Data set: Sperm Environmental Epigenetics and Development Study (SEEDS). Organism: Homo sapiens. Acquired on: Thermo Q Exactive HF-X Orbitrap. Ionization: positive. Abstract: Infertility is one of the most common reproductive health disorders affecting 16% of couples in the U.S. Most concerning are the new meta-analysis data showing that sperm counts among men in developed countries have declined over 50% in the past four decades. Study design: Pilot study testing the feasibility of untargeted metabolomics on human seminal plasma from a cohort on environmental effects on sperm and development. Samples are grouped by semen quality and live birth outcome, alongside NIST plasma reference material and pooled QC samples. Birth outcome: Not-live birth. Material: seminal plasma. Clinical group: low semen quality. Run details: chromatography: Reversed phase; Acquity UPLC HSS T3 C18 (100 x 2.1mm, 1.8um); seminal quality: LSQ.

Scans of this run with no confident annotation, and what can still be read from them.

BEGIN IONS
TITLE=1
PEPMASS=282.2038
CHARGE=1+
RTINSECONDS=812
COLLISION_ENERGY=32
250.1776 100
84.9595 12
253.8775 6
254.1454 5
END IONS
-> Best ion formula, uncertain: C14H29NNaO3+. This scan alone may not settle the call. Estimated probability 0.78.
Assigned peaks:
  m/z 250.1776 C13H25NNaO2+

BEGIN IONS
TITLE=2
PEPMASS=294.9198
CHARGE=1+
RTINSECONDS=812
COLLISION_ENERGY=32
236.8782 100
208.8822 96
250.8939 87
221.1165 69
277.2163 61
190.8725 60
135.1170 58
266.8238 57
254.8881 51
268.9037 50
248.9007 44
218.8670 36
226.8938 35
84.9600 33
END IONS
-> Likely inorganic or metal-containing ion. Estimated probability 0.80. The spectrum may be mixed.

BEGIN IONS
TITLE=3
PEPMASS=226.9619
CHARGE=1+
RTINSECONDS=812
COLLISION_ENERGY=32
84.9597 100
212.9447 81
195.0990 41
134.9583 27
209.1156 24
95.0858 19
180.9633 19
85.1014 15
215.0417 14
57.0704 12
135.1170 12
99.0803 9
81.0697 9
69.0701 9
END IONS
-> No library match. No confident formula. The spectrum may be mixed.

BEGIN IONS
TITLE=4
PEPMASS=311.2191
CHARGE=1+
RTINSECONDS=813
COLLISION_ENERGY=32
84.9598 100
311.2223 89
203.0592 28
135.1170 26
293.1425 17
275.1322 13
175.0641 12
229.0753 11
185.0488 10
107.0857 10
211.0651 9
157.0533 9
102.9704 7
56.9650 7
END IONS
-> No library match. No confident formula. Low-mass fragments fit 107.0857 C8H11+. The spectrum may be mixed.

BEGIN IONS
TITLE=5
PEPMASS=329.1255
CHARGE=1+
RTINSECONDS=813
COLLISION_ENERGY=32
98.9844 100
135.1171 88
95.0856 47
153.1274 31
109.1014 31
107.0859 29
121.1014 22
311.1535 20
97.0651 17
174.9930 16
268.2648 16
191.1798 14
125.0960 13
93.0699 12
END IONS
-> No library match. Candidate ion formulas, none certain: C15H22ClN2O4+ (69% of fragment height). Low-mass fragments fit 153.1274 C10H17O+, 135.1171 C10H15+, 125.0960 C8H13O+, 121.1014 C9H13+, 109.1014 C8H13+, 107.0859 C8H11+, 97.0651 C6H9O+, 95.0856 C7H11+, 93.0699 C7H9+.

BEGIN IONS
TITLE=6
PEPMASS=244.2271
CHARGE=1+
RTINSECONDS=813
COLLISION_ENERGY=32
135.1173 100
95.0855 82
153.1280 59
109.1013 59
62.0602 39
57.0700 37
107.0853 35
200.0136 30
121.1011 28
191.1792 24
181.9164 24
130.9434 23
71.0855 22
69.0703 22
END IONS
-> Best ion formula, uncertain: C14H30NO2+.

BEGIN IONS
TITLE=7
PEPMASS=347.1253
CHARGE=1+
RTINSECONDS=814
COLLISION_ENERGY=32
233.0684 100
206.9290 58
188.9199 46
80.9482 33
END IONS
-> Best ion formula, uncertain: C20H20NaO4+. This ion alone may not settle the call.

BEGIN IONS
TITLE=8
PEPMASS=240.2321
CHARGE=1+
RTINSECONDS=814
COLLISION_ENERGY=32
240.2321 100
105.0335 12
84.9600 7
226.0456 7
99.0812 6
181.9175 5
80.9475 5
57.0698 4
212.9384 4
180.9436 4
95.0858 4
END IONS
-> Best ion formula, uncertain: C15H30NO+. The spectrum may be mixed.

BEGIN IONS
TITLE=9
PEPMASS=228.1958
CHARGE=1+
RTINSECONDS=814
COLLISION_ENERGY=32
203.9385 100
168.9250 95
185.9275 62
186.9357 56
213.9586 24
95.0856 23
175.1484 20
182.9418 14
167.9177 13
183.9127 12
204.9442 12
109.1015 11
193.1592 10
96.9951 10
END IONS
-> Best ion formula, uncertain: C13H26NO2+. Some main peaks are unassigned, so the spectrum may be mixed. The spectrum may be mixed.

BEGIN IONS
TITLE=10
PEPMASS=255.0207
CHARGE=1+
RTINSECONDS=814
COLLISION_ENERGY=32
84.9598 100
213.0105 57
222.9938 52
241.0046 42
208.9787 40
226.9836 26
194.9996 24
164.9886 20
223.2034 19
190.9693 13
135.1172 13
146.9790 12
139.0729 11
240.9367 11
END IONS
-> Likely calcium adduct ion: CaC6H15O6S+. Estimated probability 0.57. The spectrum may be mixed.

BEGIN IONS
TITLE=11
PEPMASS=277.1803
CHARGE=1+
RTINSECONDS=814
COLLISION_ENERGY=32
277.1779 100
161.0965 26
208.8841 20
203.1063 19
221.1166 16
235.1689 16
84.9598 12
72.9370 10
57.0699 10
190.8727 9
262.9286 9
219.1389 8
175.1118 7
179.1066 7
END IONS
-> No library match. No confident formula. Mass differences fit C2H2O to 235.1689. Low-mass fragments fit 57.0699 C4H9+.

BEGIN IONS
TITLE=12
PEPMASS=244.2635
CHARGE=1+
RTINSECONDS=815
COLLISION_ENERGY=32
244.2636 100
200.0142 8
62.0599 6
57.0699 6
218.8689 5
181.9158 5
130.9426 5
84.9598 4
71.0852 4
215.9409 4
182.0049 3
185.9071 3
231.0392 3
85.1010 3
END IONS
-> Ion C15H34NO+, likely [M+H]+ of C15H33NO; structure open. The spectrum may be mixed.

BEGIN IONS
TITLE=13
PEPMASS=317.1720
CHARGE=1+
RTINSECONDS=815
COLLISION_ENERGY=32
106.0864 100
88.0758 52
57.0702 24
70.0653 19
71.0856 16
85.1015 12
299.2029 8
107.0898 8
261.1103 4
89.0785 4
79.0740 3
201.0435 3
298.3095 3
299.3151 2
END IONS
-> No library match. No confident formula. Low-mass fragments fit 106.0864 C4H12NO2+, 88.0758 C4H10NO+, 85.1015 C6H13+, 71.0856 C5H11+, 70.0653 C4H8N+, 57.0702 C4H9+. Often a marker: 70.0653 (proline immonium); isomers are possible. The spectrum may be mixed.

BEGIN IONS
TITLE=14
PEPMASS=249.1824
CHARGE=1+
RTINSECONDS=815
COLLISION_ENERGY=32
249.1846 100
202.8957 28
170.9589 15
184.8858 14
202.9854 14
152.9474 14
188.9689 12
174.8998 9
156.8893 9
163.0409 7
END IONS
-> Likely inorganic or metal-containing ion. Estimated probability 0.80.

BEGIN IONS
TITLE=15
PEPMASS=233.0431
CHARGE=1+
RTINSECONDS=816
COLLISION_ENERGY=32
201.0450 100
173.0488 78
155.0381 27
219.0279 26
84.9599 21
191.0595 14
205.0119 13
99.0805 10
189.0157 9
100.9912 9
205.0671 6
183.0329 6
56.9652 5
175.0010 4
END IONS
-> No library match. No confident formula. The spectrum may be mixed.

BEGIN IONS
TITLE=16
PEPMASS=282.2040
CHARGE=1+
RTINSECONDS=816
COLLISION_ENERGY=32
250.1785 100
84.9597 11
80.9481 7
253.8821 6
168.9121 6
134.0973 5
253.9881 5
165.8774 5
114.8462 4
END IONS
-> Best ion formula, uncertain: C14H29NNaO3+. This scan alone may not settle the call. Estimated probability 0.78.
Assigned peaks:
  m/z 134.0973 C9H12N+
  m/z 250.1785 C13H25NNaO2+

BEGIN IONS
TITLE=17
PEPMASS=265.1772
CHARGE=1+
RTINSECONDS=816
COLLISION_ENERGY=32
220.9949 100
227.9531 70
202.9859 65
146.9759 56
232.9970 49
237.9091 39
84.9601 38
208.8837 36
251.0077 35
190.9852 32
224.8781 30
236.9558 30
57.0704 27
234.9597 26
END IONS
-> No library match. No confident formula. Low-mass fragments fit 57.0704 C4H9+. The spectrum may be mixed.

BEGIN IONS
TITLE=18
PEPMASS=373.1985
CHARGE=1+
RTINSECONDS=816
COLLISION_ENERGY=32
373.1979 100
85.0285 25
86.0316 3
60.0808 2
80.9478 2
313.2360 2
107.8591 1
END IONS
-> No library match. No confident formula. Low-mass fragments fit 85.0285 C4H5O2+, 60.0808 C3H10N+. Often a marker: 85.0285 (the acylcarnitine marker); isomers are possible.

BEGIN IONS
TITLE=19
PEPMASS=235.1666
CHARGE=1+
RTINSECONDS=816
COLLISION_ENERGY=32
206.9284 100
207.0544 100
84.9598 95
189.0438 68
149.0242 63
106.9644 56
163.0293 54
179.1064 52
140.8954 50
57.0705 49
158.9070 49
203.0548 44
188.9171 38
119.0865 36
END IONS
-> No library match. No confident formula. Low-mass fragments fit 57.0705 C4H9+. The spectrum may be mixed.

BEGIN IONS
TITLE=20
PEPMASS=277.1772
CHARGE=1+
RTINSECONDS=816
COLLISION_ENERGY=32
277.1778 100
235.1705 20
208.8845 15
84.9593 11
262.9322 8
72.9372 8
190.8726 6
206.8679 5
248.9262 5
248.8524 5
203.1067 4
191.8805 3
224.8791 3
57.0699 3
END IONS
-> The ion is C15H26NaO3+. This ion alone may not settle the call. The spectrum may be mixed.

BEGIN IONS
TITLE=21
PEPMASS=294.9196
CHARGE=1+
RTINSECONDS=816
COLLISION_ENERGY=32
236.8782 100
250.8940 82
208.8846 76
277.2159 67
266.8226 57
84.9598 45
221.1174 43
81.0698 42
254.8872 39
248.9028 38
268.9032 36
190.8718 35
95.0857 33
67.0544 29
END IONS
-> Likely inorganic or metal-containing ion. This scan alone may not settle the call. Estimated probability 0.78. The spectrum may be mixed.

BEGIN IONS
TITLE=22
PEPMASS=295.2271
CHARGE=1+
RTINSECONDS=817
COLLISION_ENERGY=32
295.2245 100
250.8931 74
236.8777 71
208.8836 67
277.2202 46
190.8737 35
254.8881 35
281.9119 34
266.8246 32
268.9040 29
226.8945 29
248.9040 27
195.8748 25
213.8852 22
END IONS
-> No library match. No confident formula. The spectrum may be mixed.

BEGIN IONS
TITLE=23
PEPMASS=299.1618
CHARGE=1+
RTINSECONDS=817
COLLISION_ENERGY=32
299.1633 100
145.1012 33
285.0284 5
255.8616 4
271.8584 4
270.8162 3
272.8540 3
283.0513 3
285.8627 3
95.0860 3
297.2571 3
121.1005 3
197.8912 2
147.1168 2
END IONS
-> Best ion formula, uncertain: C19H23O3+. Estimated probability 0.69.
Assigned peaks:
  m/z 95.0860 C7H11+
  m/z 121.1005 C9H13+
  m/z 145.1012 C11H13+
  m/z 147.1168 C11H15+
  m/z 299.1633 precursor

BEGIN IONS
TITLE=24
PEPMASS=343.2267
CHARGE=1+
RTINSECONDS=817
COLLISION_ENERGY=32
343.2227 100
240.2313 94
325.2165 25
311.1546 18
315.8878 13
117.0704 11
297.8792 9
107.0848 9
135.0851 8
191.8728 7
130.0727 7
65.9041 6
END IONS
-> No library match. No confident formula. Mass differences fit H2O to 325.2165. Low-mass fragments fit 117.0704 C9H9+.

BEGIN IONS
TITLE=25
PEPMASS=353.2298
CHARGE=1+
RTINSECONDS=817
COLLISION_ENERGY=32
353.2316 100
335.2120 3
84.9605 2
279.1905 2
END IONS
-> Best ion formula, uncertain: C18H34NaO5+. This ion alone may not settle the call.

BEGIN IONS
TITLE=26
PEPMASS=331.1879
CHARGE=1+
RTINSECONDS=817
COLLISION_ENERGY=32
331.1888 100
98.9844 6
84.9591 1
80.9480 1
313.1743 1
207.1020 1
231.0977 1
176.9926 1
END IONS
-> Best ion formula, uncertain: C18H28NaO4+. This scan alone may not settle the call. Estimated probability 0.90.
Assigned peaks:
  m/z 207.1020 C12H15O3+
  m/z 331.1888 precursor

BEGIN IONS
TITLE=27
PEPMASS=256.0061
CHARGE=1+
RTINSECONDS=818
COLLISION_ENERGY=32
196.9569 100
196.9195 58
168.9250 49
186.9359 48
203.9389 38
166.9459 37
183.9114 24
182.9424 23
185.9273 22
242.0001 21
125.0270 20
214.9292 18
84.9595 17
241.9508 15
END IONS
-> Likely inorganic or metal-containing ion. Estimated probability 0.80.

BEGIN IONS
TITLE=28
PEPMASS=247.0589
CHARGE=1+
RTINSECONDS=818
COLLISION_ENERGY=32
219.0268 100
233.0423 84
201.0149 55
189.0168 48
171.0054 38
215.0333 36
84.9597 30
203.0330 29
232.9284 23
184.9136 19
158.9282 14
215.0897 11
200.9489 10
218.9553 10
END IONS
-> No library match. No confident formula. Mass differences fit C2H4 to 219.0268, CH4O to 215.0333. The spectrum may be mixed.

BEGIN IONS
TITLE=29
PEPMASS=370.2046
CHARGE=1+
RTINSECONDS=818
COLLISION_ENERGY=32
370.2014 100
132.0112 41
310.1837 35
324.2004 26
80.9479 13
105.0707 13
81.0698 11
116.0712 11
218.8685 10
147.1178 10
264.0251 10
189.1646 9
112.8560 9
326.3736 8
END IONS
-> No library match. Candidate ion formulas, none certain: C19H32NO4S+ (54% of fragment height). Top candidate: [M+H]+ of C19H31NO4S. Assuming C19H32NO4S+: fragment formulas: 324.2004 C18H30NO2S+, 310.1837 C17H28NO2S+, 189.1646 C14H21+, 147.1178 C11H15+, 132.0112 C4H6NO2S+, 116.0712 C5H10NO2+, 105.0707 C8H9+, 81.0698 C6H9+. Mass differences fit CH2O2 to 324.2004, C2H4O2 to 310.1837.
